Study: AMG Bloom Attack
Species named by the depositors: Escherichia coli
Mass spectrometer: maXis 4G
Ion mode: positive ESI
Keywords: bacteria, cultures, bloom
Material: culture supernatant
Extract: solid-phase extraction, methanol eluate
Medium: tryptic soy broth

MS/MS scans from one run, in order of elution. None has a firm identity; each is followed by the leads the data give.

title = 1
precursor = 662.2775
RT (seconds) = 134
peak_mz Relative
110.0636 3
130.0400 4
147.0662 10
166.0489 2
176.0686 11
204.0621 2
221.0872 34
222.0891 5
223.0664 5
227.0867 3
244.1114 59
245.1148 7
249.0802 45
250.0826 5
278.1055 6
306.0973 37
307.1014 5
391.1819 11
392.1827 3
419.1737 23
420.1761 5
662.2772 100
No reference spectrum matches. Tentative formulas, best first: C28H44N3O15+, score 0.15.

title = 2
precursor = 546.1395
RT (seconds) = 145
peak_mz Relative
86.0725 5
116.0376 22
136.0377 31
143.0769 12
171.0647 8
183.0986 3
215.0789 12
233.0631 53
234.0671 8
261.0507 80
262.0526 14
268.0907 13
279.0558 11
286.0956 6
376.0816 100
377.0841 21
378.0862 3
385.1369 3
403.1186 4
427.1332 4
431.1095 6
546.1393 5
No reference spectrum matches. Tentative formulas, best first: C21H28N3O12S+, score 0.10.

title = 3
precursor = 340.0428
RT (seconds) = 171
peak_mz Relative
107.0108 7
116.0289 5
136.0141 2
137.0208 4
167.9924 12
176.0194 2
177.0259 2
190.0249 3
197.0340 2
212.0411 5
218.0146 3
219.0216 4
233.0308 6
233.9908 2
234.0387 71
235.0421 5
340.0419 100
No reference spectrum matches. Tentative formulas, best first: C13H14N3O4S2+, score 0.51. Top candidate: [M+H]+ of C13H13N3O4S2. Assuming C13H14N3O4S2+: fragment formulas: 234.0387 C12H12NS2+, 219.0216 C10H7N2O2S+, 167.9924 C7H6NS2+, 137.0208 C3H9N2S2+.

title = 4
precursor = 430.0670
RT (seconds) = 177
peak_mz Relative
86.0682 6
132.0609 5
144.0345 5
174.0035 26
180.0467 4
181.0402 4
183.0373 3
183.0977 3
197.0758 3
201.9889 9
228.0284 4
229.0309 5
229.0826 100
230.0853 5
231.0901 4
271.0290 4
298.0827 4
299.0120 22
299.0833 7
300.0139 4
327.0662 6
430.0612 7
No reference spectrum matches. No formula scored well.

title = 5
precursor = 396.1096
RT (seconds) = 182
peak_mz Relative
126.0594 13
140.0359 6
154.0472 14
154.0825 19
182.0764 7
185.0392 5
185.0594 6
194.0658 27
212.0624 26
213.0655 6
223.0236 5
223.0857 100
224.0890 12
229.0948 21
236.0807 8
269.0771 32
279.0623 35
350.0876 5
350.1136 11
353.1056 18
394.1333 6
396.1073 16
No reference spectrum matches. Tentative formulas, best first: C18H18F3N3O2P+, score 0.09. Neutral losses: HNCO to 353.1056.

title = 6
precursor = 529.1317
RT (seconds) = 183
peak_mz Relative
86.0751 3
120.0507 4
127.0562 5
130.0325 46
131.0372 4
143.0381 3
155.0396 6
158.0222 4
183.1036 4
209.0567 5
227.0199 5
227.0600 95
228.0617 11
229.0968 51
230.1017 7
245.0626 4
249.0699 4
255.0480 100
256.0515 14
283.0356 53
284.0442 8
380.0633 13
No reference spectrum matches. Tentative formulas, best first: C22H29N2O9S2+, score 0.11.

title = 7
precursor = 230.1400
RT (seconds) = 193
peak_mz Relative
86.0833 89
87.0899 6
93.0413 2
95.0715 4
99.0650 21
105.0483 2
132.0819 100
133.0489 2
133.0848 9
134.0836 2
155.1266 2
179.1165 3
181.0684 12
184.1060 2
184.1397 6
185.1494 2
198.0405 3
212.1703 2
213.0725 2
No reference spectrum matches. Tentative formulas, best first: C12H16N5+, score 0.57. Assuming C12H16N5+: assigned ions: 132.0819 C9H10N+, 87.0899 C4H11N2+.

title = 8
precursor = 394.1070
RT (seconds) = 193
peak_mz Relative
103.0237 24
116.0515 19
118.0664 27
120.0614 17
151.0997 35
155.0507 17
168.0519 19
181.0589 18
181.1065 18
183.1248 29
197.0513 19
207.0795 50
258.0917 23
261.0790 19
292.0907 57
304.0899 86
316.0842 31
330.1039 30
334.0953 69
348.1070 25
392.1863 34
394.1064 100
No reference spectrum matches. Tentative formulas, best first: C15H19F3N3O4S+, score 0.46.

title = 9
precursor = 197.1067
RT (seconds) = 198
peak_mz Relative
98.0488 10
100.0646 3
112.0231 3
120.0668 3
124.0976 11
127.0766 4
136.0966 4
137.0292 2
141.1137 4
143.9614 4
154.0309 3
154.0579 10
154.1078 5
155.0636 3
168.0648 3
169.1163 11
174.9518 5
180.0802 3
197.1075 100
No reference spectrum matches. No formula scored well. Neutral losses: NH3 to 180.0802. Low-mass fragments fit 136.0966 C5H14NO3+, 127.0766 C7H11O2+.

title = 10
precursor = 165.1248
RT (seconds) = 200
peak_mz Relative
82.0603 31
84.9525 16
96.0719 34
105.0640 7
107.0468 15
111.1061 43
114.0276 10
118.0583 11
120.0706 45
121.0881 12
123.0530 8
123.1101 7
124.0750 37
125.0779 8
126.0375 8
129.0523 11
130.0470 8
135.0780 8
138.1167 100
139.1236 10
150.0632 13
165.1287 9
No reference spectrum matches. No formula scored well.

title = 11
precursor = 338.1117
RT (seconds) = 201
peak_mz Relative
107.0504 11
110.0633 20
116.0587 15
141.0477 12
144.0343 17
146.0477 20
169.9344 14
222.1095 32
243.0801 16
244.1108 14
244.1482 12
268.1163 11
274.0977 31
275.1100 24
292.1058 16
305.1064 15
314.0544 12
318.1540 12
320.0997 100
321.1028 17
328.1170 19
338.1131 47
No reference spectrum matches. Tentative formulas, best first: C16H15F3N3O2+, score 0.18. Neutral losses: H2O to 320.0997, CH2O2 to 292.1058.

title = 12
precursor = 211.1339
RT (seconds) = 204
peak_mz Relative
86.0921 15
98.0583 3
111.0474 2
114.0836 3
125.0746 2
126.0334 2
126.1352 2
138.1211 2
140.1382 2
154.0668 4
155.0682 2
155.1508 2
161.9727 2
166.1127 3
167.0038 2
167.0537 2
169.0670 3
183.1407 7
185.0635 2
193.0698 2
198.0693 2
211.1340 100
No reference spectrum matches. No formula scored well. Neutral losses: CH3NO to 166.1127.
